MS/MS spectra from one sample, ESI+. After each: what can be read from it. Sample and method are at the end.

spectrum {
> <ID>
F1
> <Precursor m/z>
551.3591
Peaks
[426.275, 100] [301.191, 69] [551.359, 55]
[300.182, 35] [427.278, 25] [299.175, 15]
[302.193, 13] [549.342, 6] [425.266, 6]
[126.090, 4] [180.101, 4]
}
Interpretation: Tentative composition C32H47N4O4+. Estimated probability 0.50. It comes off at 371 s.
Peaks:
  551.359 = C32H47N4O4+ precursor
  425.266 = C27H37O4+
  301.191 = C18H25N2O2+
  299.175 = C18H23N2O2+
  126.090 = C7H12NO+

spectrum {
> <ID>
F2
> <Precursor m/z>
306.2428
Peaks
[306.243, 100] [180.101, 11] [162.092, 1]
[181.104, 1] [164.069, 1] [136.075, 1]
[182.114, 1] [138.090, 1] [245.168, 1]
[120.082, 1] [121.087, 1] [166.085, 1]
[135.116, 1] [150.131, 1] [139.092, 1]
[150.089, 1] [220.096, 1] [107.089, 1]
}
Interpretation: Tentative composition C19H32NO2+. Estimated probability 0.80. It comes off at 371 s.
Peaks:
  306.243 = C19H32NO2+ precursor
  166.085 = C9H12NO2+
  164.069 = C9H10NO2+
  162.092 = C10H12NO+
  138.090 = C8H12NO+
  136.075 = C8H10NO+
  135.116 = C10H15+

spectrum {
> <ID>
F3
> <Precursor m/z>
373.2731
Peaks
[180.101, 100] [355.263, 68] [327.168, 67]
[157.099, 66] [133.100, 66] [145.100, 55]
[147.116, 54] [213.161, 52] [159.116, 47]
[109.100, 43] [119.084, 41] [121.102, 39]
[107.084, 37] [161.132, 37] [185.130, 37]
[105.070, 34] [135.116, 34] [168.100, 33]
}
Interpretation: The ion is C24H37O3+. Some main peaks are unassigned, so the spectrum may be mixed. It comes off at 374 s.

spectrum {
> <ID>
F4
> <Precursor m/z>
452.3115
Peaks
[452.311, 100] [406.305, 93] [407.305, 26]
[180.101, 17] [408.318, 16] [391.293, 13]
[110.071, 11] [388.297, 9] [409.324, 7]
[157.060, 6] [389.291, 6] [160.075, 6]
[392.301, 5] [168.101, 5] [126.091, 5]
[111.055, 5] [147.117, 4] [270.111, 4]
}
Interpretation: Likely formula C24H41N3O5 ([M+H]+, ion C24H42N3O5+). Estimated probability 0.75. It comes off at 382 s.
Possible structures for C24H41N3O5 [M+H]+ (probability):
  O=C(O)CCCCCCCCCCCCCCCCC(=O)NC(Cc1cnc[nH]1)C(=O)O (in silico), p=17%
  something else, p=83%
Peaks:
  452.311 = C24H42N3O5+ precursor
  408.318 = C23H42N3O3+ (loss of CO2)
  406.305 = C23H40N3O3+ (loss of CH2O2)
  391.293 = C23H39N2O3+ (loss of CH3NO2)
  388.297 = C23H38N3O2+ (loss of CH2O2 + H2O)
  168.101 = C9H14NO2+
  160.075 = C10H10NO+
  157.060 = C6H9N2O3+
  147.117 = C11H15+
  126.091 = C7H12NO+
  111.055 = C5H7N2O+
  110.071 = C5H8N3+

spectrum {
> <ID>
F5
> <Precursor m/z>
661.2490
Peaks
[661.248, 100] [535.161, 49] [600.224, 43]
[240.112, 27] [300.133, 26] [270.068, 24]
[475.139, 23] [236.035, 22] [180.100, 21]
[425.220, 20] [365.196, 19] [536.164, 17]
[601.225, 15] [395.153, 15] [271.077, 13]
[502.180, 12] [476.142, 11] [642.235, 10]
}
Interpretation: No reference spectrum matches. No confident formula. It comes off at 384 s.

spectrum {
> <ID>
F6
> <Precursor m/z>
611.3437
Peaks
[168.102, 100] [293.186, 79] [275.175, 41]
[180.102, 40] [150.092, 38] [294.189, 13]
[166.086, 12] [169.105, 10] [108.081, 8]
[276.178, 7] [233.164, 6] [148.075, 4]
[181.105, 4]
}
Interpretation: Tentative composition C33H47N4O7+. Likely class: Tetrapyrroles and derivatives. A better scan would help confirm this. Estimated probability 0.83. It comes off at 385 s.
Peaks:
  293.186 = C16H25N2O3+
  275.175 = C16H23N2O2+
  233.164 = C14H21N2O+
  168.102 = C9H14NO2+
  166.086 = C9H12NO2+
  150.092 = C9H12NO+
  148.075 = C9H10NO+
  108.081 = C7H10N+

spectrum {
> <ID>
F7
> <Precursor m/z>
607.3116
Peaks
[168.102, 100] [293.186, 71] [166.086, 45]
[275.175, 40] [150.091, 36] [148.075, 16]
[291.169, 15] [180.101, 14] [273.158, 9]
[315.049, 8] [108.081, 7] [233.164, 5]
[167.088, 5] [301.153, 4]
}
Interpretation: Tentative composition C33H43N4O7+. Estimated probability 0.74. It comes off at 386 s.
Peaks:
  301.153 = C17H21N2O3+
  293.186 = C16H25N2O3+
  291.169 = C16H23N2O3+
  275.175 = C16H23N2O2+
  233.164 = C14H21N2O+
  168.102 = C9H14NO2+
  166.086 = C9H12NO2+
  150.091 = C9H12NO+
  148.075 = C9H10NO+
  108.081 = C7H10N+

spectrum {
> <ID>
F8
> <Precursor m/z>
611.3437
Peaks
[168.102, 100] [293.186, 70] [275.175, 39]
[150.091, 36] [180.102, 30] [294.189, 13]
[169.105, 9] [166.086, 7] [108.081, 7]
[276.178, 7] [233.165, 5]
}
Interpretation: Tentative composition C33H47N4O7+. Likely class: Tetrapyrroles and derivatives. Estimated probability 0.85. It comes off at 387 s.
Peaks:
  293.186 = C16H25N2O3+
  275.175 = C16H23N2O2+
  233.165 = C14H21N2O+
  168.102 = C9H14NO2+
  166.086 = C9H12NO2+
  150.091 = C9H12NO+
  108.081 = C7H10N+

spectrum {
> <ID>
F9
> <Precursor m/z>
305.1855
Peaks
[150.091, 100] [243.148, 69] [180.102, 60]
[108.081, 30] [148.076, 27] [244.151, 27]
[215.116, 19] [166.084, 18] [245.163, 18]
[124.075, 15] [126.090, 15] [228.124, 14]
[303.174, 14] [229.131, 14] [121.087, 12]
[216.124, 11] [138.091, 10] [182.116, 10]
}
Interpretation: Tentative composition C17H25N2O3+. Estimated probability 0.70. It comes off at 388 s.
Peaks:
  245.163 = C15H21N2O+ (loss of C2H4O2)
  243.148 = C15H19N2O+ (loss of C2H6O2)
  229.131 = C14H17N2O+ (loss of C3H8O2)
  215.116 = C13H15N2O+ (loss of C4H10O2)
  182.116 = C10H16NO2+
  166.084 = C9H12NO2+
  150.091 = C9H12NO+
  148.076 = C9H10NO+
  138.091 = C8H12NO+
  126.090 = C7H12NO+
  124.075 = C7H10NO+
  121.087 = C5H13O3+
  108.081 = C7H10N+

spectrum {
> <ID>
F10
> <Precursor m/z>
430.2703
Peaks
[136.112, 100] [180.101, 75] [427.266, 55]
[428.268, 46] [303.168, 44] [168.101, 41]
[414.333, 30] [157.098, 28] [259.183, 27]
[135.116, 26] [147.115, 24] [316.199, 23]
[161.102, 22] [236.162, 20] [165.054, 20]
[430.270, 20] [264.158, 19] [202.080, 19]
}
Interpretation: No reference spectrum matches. No confident formula. Low-mass fragments fit 136.112 C9H14N+. It comes off at 391 s.

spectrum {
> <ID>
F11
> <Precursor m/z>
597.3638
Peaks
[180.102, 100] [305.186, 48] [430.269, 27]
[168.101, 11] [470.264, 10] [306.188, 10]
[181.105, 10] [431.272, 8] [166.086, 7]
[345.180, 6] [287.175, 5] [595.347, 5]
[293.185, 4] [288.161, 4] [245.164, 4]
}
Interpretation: [M+H]+ of C33H48N4O6; best candidate, uncertain: Stercobilinogen, CCC1C(=O)NC(Cc2[nH]c(Cc3[nH]c(CC4NC(=O)C(C)C4CC)c(C)c3CCC(=O)O)c(CCC(=O)O)c2C)C1C. Estimated probability 0.59. It comes off at 393 s.
Possible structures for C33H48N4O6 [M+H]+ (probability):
  Stercobilinogen, CCC1C(=O)NC(Cc2[nH]c(Cc3[nH]c(CC4NC(=O)C(C)C4CC)c(C)c3CCC(=O)O)c(CCC(=O)O)c2C)C1C, p=59%
  something else, p=41%
Peaks:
  305.186 = C17H25N2O3+
  293.185 = C16H25N2O3+
  287.175 = C17H23N2O2+
  245.164 = C15H21N2O+
  168.101 = C9H14NO2+
  166.086 = C9H12NO2+

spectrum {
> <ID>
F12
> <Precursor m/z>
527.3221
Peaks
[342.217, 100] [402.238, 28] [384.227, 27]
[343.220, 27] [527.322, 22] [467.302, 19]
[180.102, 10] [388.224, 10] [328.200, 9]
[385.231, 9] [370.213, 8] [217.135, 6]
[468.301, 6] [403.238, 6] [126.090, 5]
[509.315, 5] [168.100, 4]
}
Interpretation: Likely formula C29H42N4O5 ([M+H]+, ion C29H43N4O5+). Estimated probability 0.72. It comes off at 401 s.
Peaks:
  527.322 = C29H43N4O5+ precursor
  509.315 = C29H41N4O4+ (loss of H2O)
  467.302 = C27H39N4O3+ (loss of C2H4O2)
  403.238 = C26H31N2O2+
  402.238 = C22H32N3O4+
  384.227 = C22H30N3O3+
  342.217 = C20H28N3O2+
  328.200 = C19H26N3O2+
  217.135 = C13H17N2O+

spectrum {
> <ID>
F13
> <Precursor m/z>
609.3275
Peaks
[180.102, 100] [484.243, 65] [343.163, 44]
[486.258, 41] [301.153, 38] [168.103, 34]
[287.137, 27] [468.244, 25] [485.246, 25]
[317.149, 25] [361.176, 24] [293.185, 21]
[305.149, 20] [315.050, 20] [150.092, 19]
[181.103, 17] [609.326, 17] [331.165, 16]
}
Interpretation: Likely formula C33H44N4O7 ([M+H]+, ion C33H45N4O7+). A better scan would help confirm this. Estimated probability 0.85. It comes off at 403 s.
Possible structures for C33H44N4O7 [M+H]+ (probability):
  CCC1=C(C)C(Cc2[nH]c(Cc3[nH]c(CC4NC(=O)C(C)=C4CCO)c(C)c3CCC(=O)O)c(CCC(=O)O)c2C)NC1=O, p=11%
  something else, p=89%
Peaks:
  609.326 = C33H45N4O7+ precursor
  486.258 = C26H36N3O6+
  484.243 = C26H34N3O6+
  331.165 = C18H23N2O4+
  317.149 = C17H21N2O4+
  305.149 = C16H21N2O4+
  293.185 = C16H25N2O3+
  168.103 = C9H14NO2+
  150.092 = C9H12NO+

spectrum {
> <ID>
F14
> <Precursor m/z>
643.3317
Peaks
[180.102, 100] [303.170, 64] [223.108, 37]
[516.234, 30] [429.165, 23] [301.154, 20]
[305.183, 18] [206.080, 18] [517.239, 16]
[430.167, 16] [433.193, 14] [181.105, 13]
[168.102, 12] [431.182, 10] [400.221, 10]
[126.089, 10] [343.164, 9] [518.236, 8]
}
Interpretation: Tentative composition C28H47N6O11+. The call may need more than this one scan. Estimated probability 0.56. It comes off at 404 s.
Peaks:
  517.239 = C23H37N2O11+
  430.167 = C19H28NO10+
  303.170 = C17H23N2O3+
  301.154 = C17H21N2O3+
  223.108 = C11H15N2O3+
  206.080 = C11H12NO3+
  168.102 = C9H14NO2+

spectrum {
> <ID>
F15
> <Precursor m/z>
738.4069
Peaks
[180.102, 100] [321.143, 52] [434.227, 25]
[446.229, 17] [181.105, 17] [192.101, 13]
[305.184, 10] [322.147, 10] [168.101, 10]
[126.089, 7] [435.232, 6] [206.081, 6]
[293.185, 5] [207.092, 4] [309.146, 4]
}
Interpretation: Tentative composition C39H56N5O9+. Estimated probability 0.66. It comes off at 408 s.
Peaks:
  321.143 = C16H21N2O5+
  293.185 = C16H25N2O3+
  207.092 = C14H11N2+
  206.081 = C11H12NO3+
  192.101 = C11H14NO2+
  168.101 = C9H14NO2+

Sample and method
The study covers: Homo sapiens, Rattus norvegicus
Instrument: maXis
Preparation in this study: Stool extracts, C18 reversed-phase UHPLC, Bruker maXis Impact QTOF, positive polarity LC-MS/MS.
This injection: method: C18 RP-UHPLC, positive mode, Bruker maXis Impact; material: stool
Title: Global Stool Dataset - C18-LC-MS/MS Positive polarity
Tags: Stool
